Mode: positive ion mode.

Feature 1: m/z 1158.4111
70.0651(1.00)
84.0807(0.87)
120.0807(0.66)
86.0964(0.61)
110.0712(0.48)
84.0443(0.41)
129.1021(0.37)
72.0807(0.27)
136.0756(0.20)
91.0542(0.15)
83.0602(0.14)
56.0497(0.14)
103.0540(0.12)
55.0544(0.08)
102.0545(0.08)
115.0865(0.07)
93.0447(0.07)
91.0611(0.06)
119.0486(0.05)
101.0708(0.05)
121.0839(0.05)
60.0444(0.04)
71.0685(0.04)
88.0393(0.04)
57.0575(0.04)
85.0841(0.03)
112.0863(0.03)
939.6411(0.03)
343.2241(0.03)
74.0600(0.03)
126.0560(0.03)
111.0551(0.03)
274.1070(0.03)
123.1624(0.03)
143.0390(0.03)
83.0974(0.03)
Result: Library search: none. Formula: undetermined. Low-mass fragments fit 136.0756 C8H10NO+, 129.1021 C6H13N2O+, 120.0807 C8H10N+, 115.0865 C5H11N2O+, 110.0712 C5H8N3+, 103.0540 C8H7+, 102.0545 C4H8NO2+, 93.0447 C5H5N2+, 91.0542 C7H7+, 86.0964 C5H12N+, 84.0807 C5H10N+, 84.0443 C4H6NO+, 83.0602 C4H7N2+, 72.0807 C4H10N+, 70.0651 C4H8N+, 56.0497 C3H6N+, 55.0544 C4H7+. Commonly read as 136.0756 (tyrosine immonium), 120.0807 (phenylalanine immonium), 110.0712 (histidine immonium), though other structures fit. Observed at 5.2 min.

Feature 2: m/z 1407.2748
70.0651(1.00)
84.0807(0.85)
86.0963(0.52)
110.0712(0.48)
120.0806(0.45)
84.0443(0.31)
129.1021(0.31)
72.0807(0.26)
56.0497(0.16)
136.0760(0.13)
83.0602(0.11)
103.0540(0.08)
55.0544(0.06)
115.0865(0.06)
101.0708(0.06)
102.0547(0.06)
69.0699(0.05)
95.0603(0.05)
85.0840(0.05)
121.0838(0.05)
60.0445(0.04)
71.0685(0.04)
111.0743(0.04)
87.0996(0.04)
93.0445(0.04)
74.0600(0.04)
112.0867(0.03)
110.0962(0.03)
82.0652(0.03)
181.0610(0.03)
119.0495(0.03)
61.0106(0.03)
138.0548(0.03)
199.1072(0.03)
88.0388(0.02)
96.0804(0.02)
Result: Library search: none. Formula: undetermined. Low-mass fragments fit 136.0760 C8H10NO+, 129.1021 C6H13N2O+, 120.0806 C8H10N+, 115.0865 C5H11N2O+, 110.0712 C5H8N3+, 103.0540 C8H7+, 102.0547 C4H8NO2+, 101.0708 C4H9N2O+, 95.0603 C5H7N2+, 86.0963 C5H12N+, 84.0807 C5H10N+, 84.0443 C4H6NO+, 83.0602 C4H7N2+, 72.0807 C4H10N+, 70.0651 C4H8N+, 69.0699 C5H9+, 56.0497 C3H6N+, 55.0544 C4H7+. Commonly read as 120.0806 (phenylalanine immonium), 110.0712 (histidine immonium), 86.0963 (leucine or isoleucine immonium), though other structures fit. Observed at 5.2 min.

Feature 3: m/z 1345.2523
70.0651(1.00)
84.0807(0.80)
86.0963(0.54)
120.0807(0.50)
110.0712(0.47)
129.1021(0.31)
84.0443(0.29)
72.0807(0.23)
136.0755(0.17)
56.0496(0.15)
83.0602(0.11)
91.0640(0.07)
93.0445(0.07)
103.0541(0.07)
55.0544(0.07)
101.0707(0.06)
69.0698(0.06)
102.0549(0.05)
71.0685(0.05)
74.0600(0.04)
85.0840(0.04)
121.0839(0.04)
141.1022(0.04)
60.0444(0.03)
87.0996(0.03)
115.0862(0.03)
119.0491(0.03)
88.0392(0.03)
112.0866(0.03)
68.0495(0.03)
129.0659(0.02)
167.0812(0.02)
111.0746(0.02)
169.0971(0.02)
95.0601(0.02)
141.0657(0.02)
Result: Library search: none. Formula: undetermined. Low-mass fragments fit 136.0755 C8H10NO+, 129.1021 C6H13N2O+, 120.0807 C8H10N+, 110.0712 C5H8N3+, 103.0541 C8H7+, 102.0549 C4H8NO2+, 101.0707 C4H9N2O+, 93.0445 C5H5N2+, 86.0963 C5H12N+, 84.0807 C5H10N+, 84.0443 C4H6NO+, 83.0602 C4H7N2+, 72.0807 C4H10N+, 70.0651 C4H8N+, 69.0698 C5H9+, 56.0496 C3H6N+, 55.0544 C4H7+. Commonly read as 136.0755 (tyrosine immonium), 120.0807 (phenylalanine immonium), 110.0712 (histidine immonium), though other structures fit. Observed at 5.3 min.

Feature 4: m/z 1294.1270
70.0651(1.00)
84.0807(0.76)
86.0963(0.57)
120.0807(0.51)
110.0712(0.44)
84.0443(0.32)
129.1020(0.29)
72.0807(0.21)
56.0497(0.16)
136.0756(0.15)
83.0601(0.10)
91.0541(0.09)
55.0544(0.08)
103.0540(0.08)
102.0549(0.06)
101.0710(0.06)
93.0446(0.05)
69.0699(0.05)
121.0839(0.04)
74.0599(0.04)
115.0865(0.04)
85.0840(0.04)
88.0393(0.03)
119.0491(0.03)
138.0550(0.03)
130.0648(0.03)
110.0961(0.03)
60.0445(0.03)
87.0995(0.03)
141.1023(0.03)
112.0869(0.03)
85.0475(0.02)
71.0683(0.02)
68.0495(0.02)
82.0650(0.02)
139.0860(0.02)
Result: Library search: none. Formula: undetermined. Low-mass fragments fit 136.0756 C8H10NO+, 129.1020 C6H13N2O+, 120.0807 C8H10N+, 110.0712 C5H8N3+, 103.0540 C8H7+, 102.0549 C4H8NO2+, 101.0710 C4H9N2O+, 93.0446 C5H5N2+, 91.0541 C7H7+, 86.0963 C5H12N+, 84.0807 C5H10N+, 84.0443 C4H6NO+, 83.0601 C4H7N2+, 72.0807 C4H10N+, 70.0651 C4H8N+, 56.0497 C3H6N+, 55.0544 C4H7+. Commonly read as 120.0807 (phenylalanine immonium), 110.0712 (histidine immonium), 86.0963 (leucine or isoleucine immonium), though other structures fit. Observed at 5.3 min.

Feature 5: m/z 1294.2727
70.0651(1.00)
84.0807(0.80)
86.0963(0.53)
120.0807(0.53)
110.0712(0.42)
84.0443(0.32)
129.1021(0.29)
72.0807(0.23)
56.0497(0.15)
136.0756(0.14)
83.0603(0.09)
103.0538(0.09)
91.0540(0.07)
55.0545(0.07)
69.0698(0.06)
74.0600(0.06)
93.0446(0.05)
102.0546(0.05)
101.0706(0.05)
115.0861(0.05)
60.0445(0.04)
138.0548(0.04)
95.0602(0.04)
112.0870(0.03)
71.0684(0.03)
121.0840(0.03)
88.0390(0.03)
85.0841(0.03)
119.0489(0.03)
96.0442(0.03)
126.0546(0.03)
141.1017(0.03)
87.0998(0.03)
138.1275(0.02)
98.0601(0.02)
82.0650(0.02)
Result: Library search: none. Formula: undetermined. Low-mass fragments fit 136.0756 C8H10NO+, 129.1021 C6H13N2O+, 120.0807 C8H10N+, 110.0712 C5H8N3+, 103.0538 C8H7+, 93.0446 C5H5N2+, 91.0540 C7H7+, 86.0963 C5H12N+, 84.0807 C5H10N+, 84.0443 C4H6NO+, 83.0603 C4H7N2+, 74.0600 C3H8NO+, 72.0807 C4H10N+, 70.0651 C4H8N+, 69.0698 C5H9+, 56.0497 C3H6N+, 55.0545 C4H7+. Commonly read as 120.0807 (phenylalanine immonium), 110.0712 (histidine immonium), 86.0963 (leucine or isoleucine immonium), though other structures fit. Observed at 5.3 min.

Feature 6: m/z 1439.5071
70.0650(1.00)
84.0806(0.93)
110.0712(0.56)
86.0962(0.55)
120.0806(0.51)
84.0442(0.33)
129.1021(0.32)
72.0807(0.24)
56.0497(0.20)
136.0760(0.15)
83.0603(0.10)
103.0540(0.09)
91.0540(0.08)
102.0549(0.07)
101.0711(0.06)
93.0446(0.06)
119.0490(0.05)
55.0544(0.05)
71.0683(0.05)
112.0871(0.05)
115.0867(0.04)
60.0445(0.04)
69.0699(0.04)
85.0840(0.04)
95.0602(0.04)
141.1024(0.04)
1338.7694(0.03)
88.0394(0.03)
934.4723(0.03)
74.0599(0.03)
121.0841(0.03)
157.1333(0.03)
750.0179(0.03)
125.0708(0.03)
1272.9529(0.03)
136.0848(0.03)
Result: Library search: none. Formula: undetermined. Low-mass fragments fit 136.0760 C8H10NO+, 129.1021 C6H13N2O+, 120.0806 C8H10N+, 110.0712 C5H8N3+, 103.0540 C8H7+, 102.0549 C4H8NO2+, 101.0711 C4H9N2O+, 93.0446 C5H5N2+, 91.0540 C7H7+, 86.0962 C5H12N+, 84.0806 C5H10N+, 84.0442 C4H6NO+, 83.0603 C4H7N2+, 72.0807 C4H10N+, 70.0650 C4H8N+, 56.0497 C3H6N+, 55.0544 C4H7+. Commonly read as 120.0806 (phenylalanine immonium), 110.0712 (histidine immonium), 86.0962 (leucine or isoleucine immonium), though other structures fit. Observed at 5.3 min.

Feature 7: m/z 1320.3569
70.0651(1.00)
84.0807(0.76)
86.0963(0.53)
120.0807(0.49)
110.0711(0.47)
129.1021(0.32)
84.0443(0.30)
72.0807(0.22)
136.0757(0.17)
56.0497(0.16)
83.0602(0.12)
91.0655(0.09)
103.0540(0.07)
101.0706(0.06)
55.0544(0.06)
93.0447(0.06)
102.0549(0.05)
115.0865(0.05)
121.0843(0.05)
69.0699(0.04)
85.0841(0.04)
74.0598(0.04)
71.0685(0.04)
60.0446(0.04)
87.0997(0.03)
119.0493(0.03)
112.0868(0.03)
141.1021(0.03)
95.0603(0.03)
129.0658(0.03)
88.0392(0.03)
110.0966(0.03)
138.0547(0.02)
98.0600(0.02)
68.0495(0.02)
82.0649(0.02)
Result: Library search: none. Formula: undetermined. Low-mass fragments fit 136.0757 C8H10NO+, 129.1021 C6H13N2O+, 120.0807 C8H10N+, 115.0865 C5H11N2O+, 110.0711 C5H8N3+, 103.0540 C8H7+, 102.0549 C4H8NO2+, 101.0706 C4H9N2O+, 93.0447 C5H5N2+, 86.0963 C5H12N+, 84.0807 C5H10N+, 84.0443 C4H6NO+, 83.0602 C4H7N2+, 72.0807 C4H10N+, 70.0651 C4H8N+, 56.0497 C3H6N+, 55.0544 C4H7+. Commonly read as 136.0757 (tyrosine immonium), 120.0807 (phenylalanine immonium), 110.0711 (histidine immonium), though other structures fit. Observed at 5.3 min.

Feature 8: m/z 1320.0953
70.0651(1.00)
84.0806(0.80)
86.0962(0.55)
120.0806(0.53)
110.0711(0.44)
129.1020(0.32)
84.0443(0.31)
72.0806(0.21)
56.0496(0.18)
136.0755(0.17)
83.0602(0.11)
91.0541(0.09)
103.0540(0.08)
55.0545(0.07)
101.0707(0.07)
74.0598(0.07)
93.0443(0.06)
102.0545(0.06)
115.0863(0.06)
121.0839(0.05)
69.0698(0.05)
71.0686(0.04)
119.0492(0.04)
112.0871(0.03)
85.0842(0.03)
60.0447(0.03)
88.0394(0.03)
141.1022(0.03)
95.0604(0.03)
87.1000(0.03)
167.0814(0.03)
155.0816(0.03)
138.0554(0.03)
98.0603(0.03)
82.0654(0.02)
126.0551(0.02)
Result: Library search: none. Formula: undetermined. Low-mass fragments fit 136.0755 C8H10NO+, 129.1020 C6H13N2O+, 120.0806 C8H10N+, 115.0863 C5H11N2O+, 110.0711 C5H8N3+, 103.0540 C8H7+, 102.0545 C4H8NO2+, 101.0707 C4H9N2O+, 93.0443 C5H5N2+, 91.0541 C7H7+, 86.0962 C5H12N+, 84.0806 C5H10N+, 84.0443 C4H6NO+, 83.0602 C4H7N2+, 74.0598 C3H8NO+, 72.0806 C4H10N+, 70.0651 C4H8N+, 69.0698 C5H9+, 56.0496 C3H6N+, 55.0545 C4H7+. Commonly read as 136.0755 (tyrosine immonium), 120.0806 (phenylalanine immonium), 110.0711 (histidine immonium), though other structures fit. Observed at 5.3 min.

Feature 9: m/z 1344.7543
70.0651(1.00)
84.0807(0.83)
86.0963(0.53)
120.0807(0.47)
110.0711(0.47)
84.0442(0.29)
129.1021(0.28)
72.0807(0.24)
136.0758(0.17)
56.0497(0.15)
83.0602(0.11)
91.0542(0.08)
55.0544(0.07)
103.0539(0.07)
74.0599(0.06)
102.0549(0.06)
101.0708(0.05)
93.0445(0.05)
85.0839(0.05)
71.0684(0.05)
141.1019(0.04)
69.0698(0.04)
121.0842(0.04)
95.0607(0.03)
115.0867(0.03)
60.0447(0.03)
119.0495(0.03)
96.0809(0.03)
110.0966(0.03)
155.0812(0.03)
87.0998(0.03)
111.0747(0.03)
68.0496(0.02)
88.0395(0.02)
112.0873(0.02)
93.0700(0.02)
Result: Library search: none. Formula: undetermined. Low-mass fragments fit 136.0758 C8H10NO+, 129.1021 C6H13N2O+, 120.0807 C8H10N+, 110.0711 C5H8N3+, 103.0539 C8H7+, 102.0549 C4H8NO2+, 101.0708 C4H9N2O+, 93.0445 C5H5N2+, 91.0542 C7H7+, 86.0963 C5H12N+, 84.0807 C5H10N+, 84.0442 C4H6NO+, 83.0602 C4H7N2+, 74.0599 C3H8NO+, 72.0807 C4H10N+, 70.0651 C4H8N+, 56.0497 C3H6N+, 55.0544 C4H7+. Commonly read as 136.0758 (tyrosine immonium), 120.0807 (phenylalanine immonium), 110.0711 (histidine immonium), though other structures fit. Observed at 5.4 min.

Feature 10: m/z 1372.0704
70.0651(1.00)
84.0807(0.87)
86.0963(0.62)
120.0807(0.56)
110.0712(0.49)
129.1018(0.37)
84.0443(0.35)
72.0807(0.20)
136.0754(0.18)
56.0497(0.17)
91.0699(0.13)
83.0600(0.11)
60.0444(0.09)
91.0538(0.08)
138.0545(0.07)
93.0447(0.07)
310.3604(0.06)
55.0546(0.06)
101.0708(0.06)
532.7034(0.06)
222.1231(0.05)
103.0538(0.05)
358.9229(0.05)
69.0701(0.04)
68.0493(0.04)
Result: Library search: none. Formula: undetermined. Low-mass fragments fit 138.0545 C7H8NO2+, 136.0754 C8H10NO+, 129.1018 C6H13N2O+, 120.0807 C8H10N+, 110.0712 C5H8N3+, 103.0538 C8H7+, 101.0708 C4H9N2O+, 93.0447 C5H5N2+, 91.0538 C7H7+, 86.0963 C5H12N+, 84.0807 C5H10N+, 84.0443 C4H6NO+, 83.0600 C4H7N2+, 72.0807 C4H10N+, 70.0651 C4H8N+, 60.0444 C2H6NO+, 56.0497 C3H6N+, 55.0546 C4H7+. Commonly read as 136.0754 (tyrosine immonium), 120.0807 (phenylalanine immonium), 110.0712 (histidine immonium), though other structures fit. Observed at 5.4 min.

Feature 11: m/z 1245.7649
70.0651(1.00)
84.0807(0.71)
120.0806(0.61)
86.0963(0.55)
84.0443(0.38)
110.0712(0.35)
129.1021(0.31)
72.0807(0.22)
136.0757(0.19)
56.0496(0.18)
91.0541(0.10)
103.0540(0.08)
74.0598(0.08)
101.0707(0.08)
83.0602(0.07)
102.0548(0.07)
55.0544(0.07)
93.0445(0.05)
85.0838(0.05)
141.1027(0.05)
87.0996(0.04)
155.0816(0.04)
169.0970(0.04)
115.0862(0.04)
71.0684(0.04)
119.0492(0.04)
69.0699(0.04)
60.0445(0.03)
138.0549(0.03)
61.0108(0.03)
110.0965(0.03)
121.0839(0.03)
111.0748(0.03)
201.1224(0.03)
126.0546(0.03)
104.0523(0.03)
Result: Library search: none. Formula: undetermined. Low-mass fragments fit 136.0757 C8H10NO+, 129.1021 C6H13N2O+, 120.0806 C8H10N+, 110.0712 C5H8N3+, 103.0540 C8H7+, 102.0548 C4H8NO2+, 101.0707 C4H9N2O+, 93.0445 C5H5N2+, 91.0541 C7H7+, 86.0963 C5H12N+, 84.0807 C5H10N+, 84.0443 C4H6NO+, 83.0602 C4H7N2+, 74.0598 C3H8NO+, 72.0807 C4H10N+, 70.0651 C4H8N+, 56.0496 C3H6N+, 55.0544 C4H7+. Commonly read as 136.0757 (tyrosine immonium), 120.0806 (phenylalanine immonium), 110.0712 (histidine immonium), though other structures fit. Observed at 5.4 min.

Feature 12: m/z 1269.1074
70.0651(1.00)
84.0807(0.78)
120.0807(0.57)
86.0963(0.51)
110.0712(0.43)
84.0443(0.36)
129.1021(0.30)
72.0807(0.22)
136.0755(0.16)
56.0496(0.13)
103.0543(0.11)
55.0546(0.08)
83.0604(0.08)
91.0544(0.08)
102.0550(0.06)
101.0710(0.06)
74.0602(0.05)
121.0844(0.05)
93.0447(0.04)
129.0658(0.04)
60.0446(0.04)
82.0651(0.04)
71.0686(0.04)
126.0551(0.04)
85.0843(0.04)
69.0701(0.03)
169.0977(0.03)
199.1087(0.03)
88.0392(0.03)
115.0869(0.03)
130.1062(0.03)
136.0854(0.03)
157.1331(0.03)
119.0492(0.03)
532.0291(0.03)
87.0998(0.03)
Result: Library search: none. Formula: undetermined. Low-mass fragments fit 136.0755 C8H10NO+, 129.1021 C6H13N2O+, 120.0807 C8H10N+, 110.0712 C5H8N3+, 103.0543 C8H7+, 102.0550 C4H8NO2+, 101.0710 C4H9N2O+, 91.0544 C7H7+, 86.0963 C5H12N+, 84.0807 C5H10N+, 84.0443 C4H6NO+, 83.0604 C4H7N2+, 74.0602 C3H8NO+, 72.0807 C4H10N+, 70.0651 C4H8N+, 56.0496 C3H6N+, 55.0546 C4H7+. Commonly read as 136.0755 (tyrosine immonium), 120.0807 (phenylalanine immonium), 110.0712 (histidine immonium), though other structures fit. Observed at 5.4 min.

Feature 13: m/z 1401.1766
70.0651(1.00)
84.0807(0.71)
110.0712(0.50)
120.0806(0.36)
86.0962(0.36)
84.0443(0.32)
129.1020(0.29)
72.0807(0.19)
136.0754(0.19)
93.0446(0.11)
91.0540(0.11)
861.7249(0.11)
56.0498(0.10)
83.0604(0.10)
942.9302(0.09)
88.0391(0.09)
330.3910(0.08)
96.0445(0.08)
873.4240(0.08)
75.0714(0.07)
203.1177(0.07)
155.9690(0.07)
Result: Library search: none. Formula: undetermined. Low-mass fragments fit 136.0754 C8H10NO+, 129.1020 C6H13N2O+, 120.0806 C8H10N+, 110.0712 C5H8N3+, 96.0445 C5H6NO+, 93.0446 C5H5N2+, 91.0540 C7H7+, 88.0391 C3H6NO2+, 86.0962 C5H12N+, 84.0807 C5H10N+, 84.0443 C4H6NO+, 83.0604 C4H7N2+, 72.0807 C4H10N+, 70.0651 C4H8N+, 56.0498 C3H6N+. Commonly read as 136.0754 (tyrosine immonium), 120.0806 (phenylalanine immonium), 110.0712 (histidine immonium), though other structures fit. Observed at 5.5 min.

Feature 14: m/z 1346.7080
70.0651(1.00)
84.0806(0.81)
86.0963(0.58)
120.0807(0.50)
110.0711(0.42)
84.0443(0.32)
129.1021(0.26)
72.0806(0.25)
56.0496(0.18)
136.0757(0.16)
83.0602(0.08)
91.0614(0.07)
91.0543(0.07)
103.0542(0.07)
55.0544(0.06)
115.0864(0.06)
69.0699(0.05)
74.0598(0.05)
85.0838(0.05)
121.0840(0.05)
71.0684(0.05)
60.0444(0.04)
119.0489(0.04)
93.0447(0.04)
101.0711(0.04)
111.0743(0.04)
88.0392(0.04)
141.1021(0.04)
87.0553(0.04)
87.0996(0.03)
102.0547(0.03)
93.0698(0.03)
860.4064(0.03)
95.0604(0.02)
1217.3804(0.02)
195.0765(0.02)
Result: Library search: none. Formula: undetermined. Low-mass fragments fit 136.0757 C8H10NO+, 129.1021 C6H13N2O+, 120.0807 C8H10N+, 115.0864 C5H11N2O+, 110.0711 C5H8N3+, 103.0542 C8H7+, 91.0543 C7H7+, 86.0963 C5H12N+, 84.0806 C5H10N+, 84.0443 C4H6NO+, 83.0602 C4H7N2+, 72.0806 C4H10N+, 70.0651 C4H8N+, 69.0699 C5H9+, 56.0496 C3H6N+, 55.0544 C4H7+. Commonly read as 136.0757 (tyrosine immonium), 120.0807 (phenylalanine immonium), 110.0711 (histidine immonium), though other structures fit. Observed at 5.5 min.

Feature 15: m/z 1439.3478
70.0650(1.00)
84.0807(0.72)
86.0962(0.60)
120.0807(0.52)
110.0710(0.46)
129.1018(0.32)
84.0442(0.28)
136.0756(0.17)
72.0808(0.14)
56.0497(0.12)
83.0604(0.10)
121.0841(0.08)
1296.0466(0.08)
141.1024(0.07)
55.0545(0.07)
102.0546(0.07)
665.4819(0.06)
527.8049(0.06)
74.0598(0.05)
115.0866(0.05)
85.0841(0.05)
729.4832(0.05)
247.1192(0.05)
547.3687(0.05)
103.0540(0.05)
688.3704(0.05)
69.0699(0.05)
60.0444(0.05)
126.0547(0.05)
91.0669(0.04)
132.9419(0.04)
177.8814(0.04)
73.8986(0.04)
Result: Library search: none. Formula: undetermined. Low-mass fragments fit 141.1024 C7H13N2O+, 136.0756 C8H10NO+, 129.1018 C6H13N2O+, 120.0807 C8H10N+, 115.0866 C5H11N2O+, 110.0710 C5H8N3+, 102.0546 C4H8NO2+, 86.0962 C5H12N+, 84.0807 C5H10N+, 84.0442 C4H6NO+, 83.0604 C4H7N2+, 74.0598 C3H8NO+, 72.0808 C4H10N+, 70.0650 C4H8N+, 56.0497 C3H6N+, 55.0545 C4H7+. Commonly read as 136.0756 (tyrosine immonium), 120.0807 (phenylalanine immonium), 110.0710 (histidine immonium), though other structures fit. Observed at 5.5 min.

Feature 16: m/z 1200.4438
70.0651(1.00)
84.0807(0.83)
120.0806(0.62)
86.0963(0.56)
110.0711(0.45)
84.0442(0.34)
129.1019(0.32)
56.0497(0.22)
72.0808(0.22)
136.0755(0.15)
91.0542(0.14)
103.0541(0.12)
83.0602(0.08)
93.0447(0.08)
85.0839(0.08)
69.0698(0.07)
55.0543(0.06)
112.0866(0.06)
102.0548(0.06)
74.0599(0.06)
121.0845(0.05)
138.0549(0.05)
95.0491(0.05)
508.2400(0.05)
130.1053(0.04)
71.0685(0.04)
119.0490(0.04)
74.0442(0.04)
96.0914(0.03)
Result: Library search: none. Formula: undetermined. Low-mass fragments fit 138.0549 C7H8NO2+, 136.0755 C8H10NO+, 129.1019 C6H13N2O+, 120.0806 C8H10N+, 112.0866 C5H10N3+, 110.0711 C5H8N3+, 103.0541 C8H7+, 102.0548 C4H8NO2+, 93.0447 C5H5N2+, 91.0542 C7H7+, 86.0963 C5H12N+, 84.0807 C5H10N+, 84.0442 C4H6NO+, 83.0602 C4H7N2+, 74.0599 C3H8NO+, 72.0808 C4H10N+, 70.0651 C4H8N+, 69.0698 C5H9+, 56.0497 C3H6N+, 55.0543 C4H7+. Commonly read as 136.0755 (tyrosine immonium), 120.0806 (phenylalanine immonium), 110.0711 (histidine immonium), though other structures fit. Observed at 5.6 min.

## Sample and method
Species: Mus musculus
Acquired on: Q Exactive
Study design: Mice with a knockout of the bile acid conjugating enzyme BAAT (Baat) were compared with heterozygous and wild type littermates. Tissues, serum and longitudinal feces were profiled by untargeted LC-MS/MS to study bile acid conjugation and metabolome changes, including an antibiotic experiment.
This injection: genotype: wild type; extract: 70% methanol; material: blood serum
Dataset: BAAT knockout mouse metabolome
Keywords: Mouse, bile acid, BAAT
Repository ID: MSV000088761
